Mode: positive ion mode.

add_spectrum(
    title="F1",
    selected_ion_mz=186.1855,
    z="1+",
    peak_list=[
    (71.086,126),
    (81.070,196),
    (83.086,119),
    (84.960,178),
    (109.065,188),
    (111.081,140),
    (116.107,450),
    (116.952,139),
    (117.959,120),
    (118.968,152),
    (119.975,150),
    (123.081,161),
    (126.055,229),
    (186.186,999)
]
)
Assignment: Likely formula C11H23NO ([M+H]+, ion C11H24NO+). Elutes at 292 s.

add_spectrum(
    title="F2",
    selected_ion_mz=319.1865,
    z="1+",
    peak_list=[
    (55.055,278,"C4H7+"),
    (56.050,352,"C3H6N+"),
    (56.063,175),
    (81.070,135,"C6H9+"),
    (83.049,344,"C5H7O+"),
    (83.086,171,"C6H11+"),
    (84.044,799,"C4H6NO+"),
    (86.060,300,"C4H8NO+"),
    (107.086,208,"C8H11+"),
    (122.109,344),
    (123.117,999,"C9H15+"),
    (125.096,596,"C8H13O+"),
    (140.120,133),
    (170.118,220,"C9H16NO2+")
]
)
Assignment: Likely formula C14H23NO6 ([M+NH4]+, ion C14H27N2O6+). This ion alone may not settle the call. Elutes at 293 s.

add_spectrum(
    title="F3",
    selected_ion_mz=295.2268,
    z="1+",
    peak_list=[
    (57.070,290,"C4H9+"),
    (67.055,330,"C5H7+"),
    (69.070,296,"C5H9+"),
    (71.086,371,"C5H11+"),
    (81.070,455,"C6H9+"),
    (83.086,220,"C6H11+"),
    (90.977,999),
    (93.070,280,"C7H9+"),
    (95.086,352,"C7H11+"),
    (97.101,237,"C7H13+"),
    (99.080,252,"C6H11O+"),
    (158.964,405),
    (277.216,401,"C18H29O2+"),
    (295.227,372,"C18H31O3+ precursor")
]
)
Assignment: Likely formula C18H30O3 ([M+H]+, ion C18H31O3+). Elutes at 294 s.

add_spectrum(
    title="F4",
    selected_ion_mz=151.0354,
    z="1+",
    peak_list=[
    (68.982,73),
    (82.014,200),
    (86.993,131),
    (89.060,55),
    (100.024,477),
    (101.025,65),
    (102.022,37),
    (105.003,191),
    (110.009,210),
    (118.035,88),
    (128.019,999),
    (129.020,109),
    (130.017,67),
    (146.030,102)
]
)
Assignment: Likely magnesium adduct ion: MgC5H7N2O2+. Elutes at 297 s.

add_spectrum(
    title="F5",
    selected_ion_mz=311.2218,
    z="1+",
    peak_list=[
    (69.070,417,"C5H9+"),
    (81.070,295,"C6H9+"),
    (95.086,664,"C7H11+"),
    (109.101,357,"C8H13+"),
    (112.076,655),
    (119.086,302,"C9H11+"),
    (123.081,337,"C8H11O+"),
    (137.096,367,"C9H13O+"),
    (155.107,614,"C9H15O2+"),
    (169.065,610),
    (197.060,362),
    (199.076,305),
    (227.070,999),
    (293.211,434,"C18H29O3+")
]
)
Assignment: Best ion formula, uncertain: C18H31O4+. Elutes at 298 s.

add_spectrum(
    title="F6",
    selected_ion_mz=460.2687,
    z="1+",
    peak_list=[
    (69.034,36),
    (107.086,55,"C8H11+"),
    (119.086,999,"C9H11+"),
    (120.089,107),
    (135.081,263,"C9H11O+")
]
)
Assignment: Ion formula C26H38NO6+; adduct and structure open. A better scan would help confirm this. Elutes at 299 s.

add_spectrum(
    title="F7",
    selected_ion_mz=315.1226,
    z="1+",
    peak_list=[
    (105.034,175,"C7H5O+ benzoyl"),
    (149.060,999,"C9H9O2+ (piece *CCOC(=O)c1ccccc1)"),
    (150.063,101)
]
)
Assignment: Likely Diethylene glycol dibenzoate, O=C(OCCOCCOC(=O)c1ccccc1)c1ccccc1 (C18H18O5, [M+H]+). Elutes at 300 s.
Ranked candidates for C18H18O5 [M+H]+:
- 84% Diethylene glycol dibenzoate, O=C(OCCOCCOC(=O)c1ccccc1)c1ccccc1
- 16% other

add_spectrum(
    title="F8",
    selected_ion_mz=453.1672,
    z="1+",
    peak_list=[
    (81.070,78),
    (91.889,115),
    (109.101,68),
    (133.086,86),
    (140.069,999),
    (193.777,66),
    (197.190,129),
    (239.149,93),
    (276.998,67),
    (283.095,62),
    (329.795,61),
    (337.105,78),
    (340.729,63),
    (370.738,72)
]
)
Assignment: Small ions: 133.086 C6H13O3+, 109.101 C8H13+, 81.070 C6H9+. Elutes at 301 s.

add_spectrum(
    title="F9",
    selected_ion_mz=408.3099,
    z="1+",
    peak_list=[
    (133.101,49,"C10H13+"),
    (135.117,54,"C10H15+"),
    (147.117,78,"C11H15+"),
    (149.132,58,"C11H17+"),
    (211.149,48,"C16H19+"),
    (213.164,105,"C16H21+"),
    (319.242,93,"C24H31+"),
    (337.253,436,"C24H33O+"),
    (338.256,144),
    (355.263,999,"C24H35O2+"),
    (356.267,336),
    (373.274,370,"C24H37O3+"),
    (374.277,107),
    (408.309,118,"C24H42NO4+ precursor")
]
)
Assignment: [M+NH4]+ of C24H38O4; a weak lead is 7alpha-hydroxy-3-oxo-5beta-cholan-24-oate, CC(CCC(=O)O)C1CCC2C3C(O)CC4CC(=O)CCC4(C)C3CCC12C or something close to it. Class: Steroids and steroid derivatives. Elutes at 301 s.
Ranked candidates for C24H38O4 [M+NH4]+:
- 40% 7alpha-hydroxy-3-oxo-5beta-cholan-24-oate, CC(CCC(=O)O)C1CCC2C3C(O)CC4CC(=O)CCC4(C)C3CCC12C
- 24% 12alpha-hydroxy-3-oxo-5beta-cholan-24-oate, CC(CCC(=O)O)C1CCC2C3CCC4CC(=O)CCC4(C)C3CC(O)C12C
- 6% 3beta-Hydroxy-11-oxo-5beta-cholan-24-oic Acid, CC(CCC(=O)O)C1CCC2C3CCC4CC(O)CCC4(C)C3C(=O)CC12C
- 5% CC(CCC(=O)O)C1CCC2C3CC(=O)C4CC(O)CCC4(C)C3CCC12C
- 25% other

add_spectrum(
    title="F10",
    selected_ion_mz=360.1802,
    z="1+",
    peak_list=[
    (105.033,48,"C7H5O+"),
    (118.112,33),
    (125.096,39),
    (148.938,42),
    (149.060,999,"C9H9O2+"),
    (150.063,109),
    (151.113,32),
    (153.128,34)
]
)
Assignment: Best ion formula, uncertain: C20H26NO5+. Elutes at 302 s.

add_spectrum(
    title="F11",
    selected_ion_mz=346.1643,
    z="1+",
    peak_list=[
    (69.070,122,"C5H9+"),
    (80.948,202),
    (81.070,134,"C6H9+"),
    (83.086,86,"C6H11+"),
    (90.977,128),
    (95.086,107,"C7H11+"),
    (97.101,117,"C7H13+"),
    (105.034,124,"C7H5O+"),
    (109.101,176,"C8H13+"),
    (113.060,192,"C6H9O2+"),
    (125.096,115,"C8H13O+"),
    (149.060,999,"C9H9O2+"),
    (150.063,171),
    (163.075,141,"C10H11O2+")
]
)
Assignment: Likely formula C19H20O5 ([M+NH4]+, ion C19H24NO5+). A better scan would help confirm this. Elutes at 302 s.
Ranked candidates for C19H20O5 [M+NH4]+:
- 6% 3-(2-benzoyloxyethoxy)propyl benzoate, O=C(OCCCOCCOC(=O)c1ccccc1)c1ccccc1
- 5% 2-(2-benzoyloxypropoxy)ethyl benzoate, CC(COCCOC(=O)c1ccccc1)OC(=O)c1ccccc1
- 89% other

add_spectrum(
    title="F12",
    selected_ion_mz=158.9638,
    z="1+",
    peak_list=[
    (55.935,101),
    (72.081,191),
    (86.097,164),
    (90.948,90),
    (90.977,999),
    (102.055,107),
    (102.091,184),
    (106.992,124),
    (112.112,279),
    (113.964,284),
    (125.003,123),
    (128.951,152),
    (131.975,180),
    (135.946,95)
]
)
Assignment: Reads as inorganic or metal-containing ion. A better scan would help confirm this. Elutes at 305 s.

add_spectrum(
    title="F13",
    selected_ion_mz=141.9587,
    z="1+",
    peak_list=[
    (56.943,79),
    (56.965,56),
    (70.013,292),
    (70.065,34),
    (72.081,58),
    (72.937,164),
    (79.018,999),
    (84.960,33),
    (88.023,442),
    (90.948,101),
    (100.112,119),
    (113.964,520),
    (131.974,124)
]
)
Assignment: Likely iron adduct ion: FeC3H4NO2+. A better scan would help confirm this. Elutes at 305 s.

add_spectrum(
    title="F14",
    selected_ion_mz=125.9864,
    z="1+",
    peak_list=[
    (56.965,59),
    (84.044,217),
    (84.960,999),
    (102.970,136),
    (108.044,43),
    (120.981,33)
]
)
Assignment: Likely calcium adduct ion: CaC3H4NO2+. Elutes at 308 s.

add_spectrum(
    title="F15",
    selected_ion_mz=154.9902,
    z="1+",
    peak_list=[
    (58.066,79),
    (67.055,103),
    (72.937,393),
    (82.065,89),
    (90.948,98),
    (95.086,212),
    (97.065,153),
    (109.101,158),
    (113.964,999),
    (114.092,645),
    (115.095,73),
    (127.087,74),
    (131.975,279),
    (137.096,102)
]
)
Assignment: Likely iron adduct ion: FeC4H7N2O+. Elutes at 309 s.

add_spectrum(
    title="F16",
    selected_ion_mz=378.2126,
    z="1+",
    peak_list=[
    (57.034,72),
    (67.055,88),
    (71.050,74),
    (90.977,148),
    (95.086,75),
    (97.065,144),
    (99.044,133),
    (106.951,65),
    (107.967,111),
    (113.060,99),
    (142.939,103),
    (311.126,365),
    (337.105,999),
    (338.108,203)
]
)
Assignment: Best ion formula, uncertain: C17H32NO8+. A better scan would help confirm this. Much of the strong signal is not assigned to this ion. Elutes at 309 s.

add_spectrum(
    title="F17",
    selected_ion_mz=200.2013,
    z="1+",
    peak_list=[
    (57.070,47,"C4H9+"),
    (71.086,29,"C5H11+"),
    (74.060,27,"C3H8NO+"),
    (88.076,121,"C4H10NO+"),
    (95.086,13,"C7H11+"),
    (102.091,76,"C5H12NO+"),
    (115.979,15),
    (116.107,25,"C6H14NO+"),
    (128.144,21,"C8H18N+"),
    (128.951,26),
    (131.975,54),
    (146.962,14),
    (159.969,18),
    (200.201,999,"C12H26NO+ precursor")
]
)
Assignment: [M+H]+ of C12H25NO; a weak lead is Dodecanamide, CCCCCCCCCCCC(N)=O or something close to it. Elutes at 309 s.
Ranked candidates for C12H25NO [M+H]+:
- 60% Dodecanamide, CCCCCCCCCCCC(N)=O
- 40% other

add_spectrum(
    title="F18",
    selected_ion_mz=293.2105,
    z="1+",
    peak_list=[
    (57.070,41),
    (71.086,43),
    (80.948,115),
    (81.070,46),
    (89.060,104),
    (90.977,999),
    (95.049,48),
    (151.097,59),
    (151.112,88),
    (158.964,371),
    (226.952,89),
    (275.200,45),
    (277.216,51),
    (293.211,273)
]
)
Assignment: Ion formula C18H29O3+; adduct and structure open. A better scan would help confirm this. Much of the strong signal is not assigned to this ion. Elutes at 310 s.

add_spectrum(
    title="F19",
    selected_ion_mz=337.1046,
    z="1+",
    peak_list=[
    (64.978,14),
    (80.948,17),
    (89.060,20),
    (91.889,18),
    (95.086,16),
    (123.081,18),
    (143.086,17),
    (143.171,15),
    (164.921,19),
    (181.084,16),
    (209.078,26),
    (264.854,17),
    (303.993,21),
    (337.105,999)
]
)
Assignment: Best ion formula, uncertain: C18H18NaO5+. A better scan would help confirm this. Elutes at 312 s.

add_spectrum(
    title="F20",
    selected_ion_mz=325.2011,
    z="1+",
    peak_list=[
    (57.070,166,"C4H9+"),
    (81.070,137,"C6H9+"),
    (91.888,113),
    (123.042,93),
    (137.058,166),
    (153.054,131,"C8H9O3+"),
    (181.050,110,"C9H9O4+"),
    (209.117,999,"C12H17O3+"),
    (210.121,181),
    (237.112,893,"C13H17O4+"),
    (238.115,141),
    (269.138,255,"C14H21O5+"),
    (316.394,70),
    (325.199,113,"C18H29O5+ precursor")
]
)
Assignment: Likely formula C18H28O5 ([M+H]+, ion C18H29O5+). Elutes at 313 s.

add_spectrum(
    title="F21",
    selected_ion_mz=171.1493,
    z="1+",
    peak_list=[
    (72.045,257,"C3H6NO+"),
    (72.081,81,"C4H10N+"),
    (83.086,204,"C6H11+"),
    (88.953,209),
    (89.071,451,"C3H9N2O+"),
    (100.112,999,"C6H14N+"),
    (111.081,209,"C7H11O+"),
    (122.019,134),
    (125.096,138,"C8H13O+"),
    (130.967,101),
    (132.004,95),
    (148.977,132),
    (150.014,230),
    (171.149,577,"C9H19N2O+ precursor")
]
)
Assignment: Likely formula C9H18N2O ([M+H]+, ion C9H19N2O+). Elutes at 313 s.

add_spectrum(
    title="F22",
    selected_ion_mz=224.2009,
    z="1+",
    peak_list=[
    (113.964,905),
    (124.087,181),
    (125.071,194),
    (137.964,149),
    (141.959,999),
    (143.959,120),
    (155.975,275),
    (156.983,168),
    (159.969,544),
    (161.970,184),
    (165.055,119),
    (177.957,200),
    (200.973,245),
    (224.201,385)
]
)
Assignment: Best ion formula, uncertain: C14H26NO+. Much of the strong signal is not assigned to this ion. Elutes at 314 s.

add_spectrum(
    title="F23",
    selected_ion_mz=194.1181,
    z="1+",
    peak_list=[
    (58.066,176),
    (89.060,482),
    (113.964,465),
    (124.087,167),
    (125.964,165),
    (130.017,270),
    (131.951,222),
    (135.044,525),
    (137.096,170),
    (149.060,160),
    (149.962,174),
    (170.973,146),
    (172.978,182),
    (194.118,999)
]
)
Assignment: Best ion formula, uncertain: C11H16NO2+. A better scan would help confirm this. Elutes at 315 s.

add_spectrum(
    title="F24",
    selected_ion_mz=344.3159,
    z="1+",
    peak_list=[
    (70.065,148,"C4H8N+"),
    (81.070,40,"C6H9+"),
    (88.076,999,"C4H10NO+"),
    (89.060,41),
    (89.079,49),
    (90.977,70),
    (91.888,31),
    (95.086,45,"C7H11+"),
    (106.086,193,"C4H12NO2+"),
    (149.060,72),
    (163.076,81),
    (283.263,283,"C18H35O2+"),
    (284.267,56),
    (344.316,207,"C20H42NO3+ precursor")
]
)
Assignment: [M+H]+ of C20H41NO3; a weak lead is N,N-bis(2-hydroxyethyl)hexadecanamide, CCCCCCCCCCCCCCCC(=O)N(CCO)CCO or something close to it. Class: Fatty Acyls. Elutes at 316 s.
Ranked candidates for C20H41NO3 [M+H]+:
- 63% N,N-bis(2-hydroxyethyl)hexadecanamide, CCCCCCCCCCCCCCCC(=O)N(CCO)CCO
- 4% 2-(2-hydroxyethylamino)ethyl hexadecanoate, CCCCCCCCCCCCCCCC(=O)OCCNCCO (in silico)
- 33% other

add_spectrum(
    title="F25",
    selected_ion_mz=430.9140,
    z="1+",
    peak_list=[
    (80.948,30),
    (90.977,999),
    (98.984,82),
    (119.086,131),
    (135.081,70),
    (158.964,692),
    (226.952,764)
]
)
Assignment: Likely salt cluster ion: C6H6O12Na7+. Elutes at 316 s.

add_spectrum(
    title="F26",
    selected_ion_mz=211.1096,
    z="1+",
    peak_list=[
    (57.070,52,"C4H9+"),
    (80.948,64),
    (88.076,39),
    (95.086,42,"C7H11+"),
    (98.984,999,"H4O4P+"),
    (105.034,235),
    (109.065,33),
    (109.101,43,"C8H13+"),
    (111.081,31),
    (149.060,455),
    (151.112,37)
]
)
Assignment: Best ion formula, uncertain: C8H20O4P+. Class: Organic phosphoric acids and derivatives. Elutes at 317 s.
Ranked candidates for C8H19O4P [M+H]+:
- 30% Di-n-butyl phosphate, CCCCOP(=O)(O)OCCCC
- 70% other

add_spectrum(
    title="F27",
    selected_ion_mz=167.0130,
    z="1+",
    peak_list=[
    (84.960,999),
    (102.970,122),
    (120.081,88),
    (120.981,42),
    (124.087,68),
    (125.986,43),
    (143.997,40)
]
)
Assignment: Likely calcium adduct ion: CaC5H7N2O2+. Elutes at 317 s.

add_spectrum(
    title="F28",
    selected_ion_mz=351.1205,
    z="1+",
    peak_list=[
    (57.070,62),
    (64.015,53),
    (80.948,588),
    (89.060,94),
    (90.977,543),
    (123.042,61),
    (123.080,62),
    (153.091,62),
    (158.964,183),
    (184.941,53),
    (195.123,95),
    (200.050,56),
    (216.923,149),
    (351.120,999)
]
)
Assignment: Ion formula C19H20NaO5+; adduct and structure open. This ion alone may not settle the call. Much of the strong signal is not assigned to this ion. Elutes at 318 s.

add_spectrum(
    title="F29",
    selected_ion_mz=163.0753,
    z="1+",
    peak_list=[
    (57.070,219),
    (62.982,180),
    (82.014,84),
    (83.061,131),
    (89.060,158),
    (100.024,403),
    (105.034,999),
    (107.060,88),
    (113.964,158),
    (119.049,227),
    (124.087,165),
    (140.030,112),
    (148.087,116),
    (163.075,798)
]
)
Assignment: Ion formula C10H11O2+; adduct and structure open. Elutes at 319 s.
